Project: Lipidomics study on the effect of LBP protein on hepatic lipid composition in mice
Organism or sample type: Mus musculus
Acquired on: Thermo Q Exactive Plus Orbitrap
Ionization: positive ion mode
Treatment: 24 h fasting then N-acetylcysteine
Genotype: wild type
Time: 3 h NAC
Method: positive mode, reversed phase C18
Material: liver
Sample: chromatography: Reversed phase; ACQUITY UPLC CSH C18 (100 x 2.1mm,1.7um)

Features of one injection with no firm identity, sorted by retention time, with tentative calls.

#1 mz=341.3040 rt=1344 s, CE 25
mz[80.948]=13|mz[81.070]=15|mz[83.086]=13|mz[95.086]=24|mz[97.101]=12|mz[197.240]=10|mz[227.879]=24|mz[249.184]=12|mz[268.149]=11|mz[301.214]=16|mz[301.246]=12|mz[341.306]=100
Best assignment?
Composition C21H41O3+; not identified further. A better scan would help confirm this.

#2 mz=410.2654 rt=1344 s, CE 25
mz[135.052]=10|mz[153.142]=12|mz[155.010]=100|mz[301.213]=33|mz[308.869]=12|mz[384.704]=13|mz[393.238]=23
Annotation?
Ion formula probably C19H41NO6P+. A better scan would help confirm this.

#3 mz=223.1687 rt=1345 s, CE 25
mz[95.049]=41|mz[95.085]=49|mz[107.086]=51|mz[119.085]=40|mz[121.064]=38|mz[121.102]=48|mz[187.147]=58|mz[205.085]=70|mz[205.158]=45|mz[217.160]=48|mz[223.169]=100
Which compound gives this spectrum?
Ion formula probably C14H23O2+.
Assigned peaks: 223.169: precursor; 121.102: C9H13+; 121.064: C8H9O+; 119.085: C9H11+; 107.086: C8H11+; 95.085: C7H11+; 95.049: C6H7O+
Chance of each structure for C14H22O2 [M+H]+: 0.16 R-cucujolide V, CC1CCCC=CCC=CCCCC(=O)O1; 0.11 5-[(4-propan-2-ylcyclohexen-1-yl)methyl]oxolan-2-one, CC(C)C1CC=C(CC2CCC(=O)O2)CC1; 0.08 13-ethyl-1-oxacyclotrideca-6,9-dien-2-one, CCC1CCC=CCC=CCCCC(=O)O1; 0.65 other

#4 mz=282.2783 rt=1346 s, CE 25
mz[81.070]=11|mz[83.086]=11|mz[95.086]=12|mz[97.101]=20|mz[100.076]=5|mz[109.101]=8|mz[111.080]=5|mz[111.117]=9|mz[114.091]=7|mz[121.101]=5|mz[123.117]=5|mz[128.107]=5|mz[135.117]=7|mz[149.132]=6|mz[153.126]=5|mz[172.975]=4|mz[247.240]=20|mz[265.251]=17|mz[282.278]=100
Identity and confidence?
Composition C18H36NO+; not identified further. Class: Fatty Acyls.
Assigned peaks: 282.278: precursor; 135.117: C10H15+; 128.107: C7H14NO+; 123.117: C9H15+; 121.101: C9H13+; 114.091: C6H12NO+; 111.117: C8H15+; 111.080: C7H11O+; 109.101: C8H13+; 100.076: C5H10NO+; 97.101: C7H13+; 95.086: C7H11+; 83.086: C6H11+; 81.070: C6H9+

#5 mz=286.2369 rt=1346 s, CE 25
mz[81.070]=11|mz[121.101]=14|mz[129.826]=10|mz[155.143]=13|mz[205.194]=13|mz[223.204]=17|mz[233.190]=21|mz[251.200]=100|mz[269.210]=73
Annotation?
Ion C16H32NO3+, likely [M+NH4]+ of C16H28O3; structure open.
Assigned peaks: 251.200: C16H27O2+ (loss of H2O + NH3); 233.190: C16H25O+ (loss of 2 H2O + NH3); 155.143: C10H19O+; 121.101: C9H13+; 81.070: C6H9+

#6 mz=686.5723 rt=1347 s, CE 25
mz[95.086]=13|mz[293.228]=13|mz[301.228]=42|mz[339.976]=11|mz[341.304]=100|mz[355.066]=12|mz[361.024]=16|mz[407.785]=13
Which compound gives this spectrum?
Ion formula probably C43H76NO5+.
Assigned peaks: 341.304: C21H41O3+; 293.228: C22H29+; 95.086: C7H11+

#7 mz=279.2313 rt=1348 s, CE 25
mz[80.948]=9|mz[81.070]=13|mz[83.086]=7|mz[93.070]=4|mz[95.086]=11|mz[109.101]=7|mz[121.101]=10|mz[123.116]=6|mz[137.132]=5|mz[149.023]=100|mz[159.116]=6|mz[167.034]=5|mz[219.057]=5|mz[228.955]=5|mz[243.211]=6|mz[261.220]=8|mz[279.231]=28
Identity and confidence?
Composition C18H31O2+; not identified further. The spectrum may be mixed.

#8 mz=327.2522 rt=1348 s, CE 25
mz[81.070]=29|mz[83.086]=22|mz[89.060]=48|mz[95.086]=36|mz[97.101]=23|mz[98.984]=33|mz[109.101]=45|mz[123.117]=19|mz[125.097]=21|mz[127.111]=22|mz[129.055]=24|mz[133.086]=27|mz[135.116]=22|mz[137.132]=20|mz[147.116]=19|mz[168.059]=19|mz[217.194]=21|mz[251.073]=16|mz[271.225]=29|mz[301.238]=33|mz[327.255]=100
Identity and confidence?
Ion formula probably C19H35O4+.
Assigned peaks: 327.255: precursor; 301.238: C17H33O4+ (loss of C2H2); 137.132: C10H17+; 129.055: C6H9O3+; 127.111: C8H15O+; 125.097: C8H13O+; 123.117: C9H15+; 109.101: C8H13+; 97.101: C7H13+; 95.086: C7H11+; 83.086: C6H11+; 81.070: C6H9+
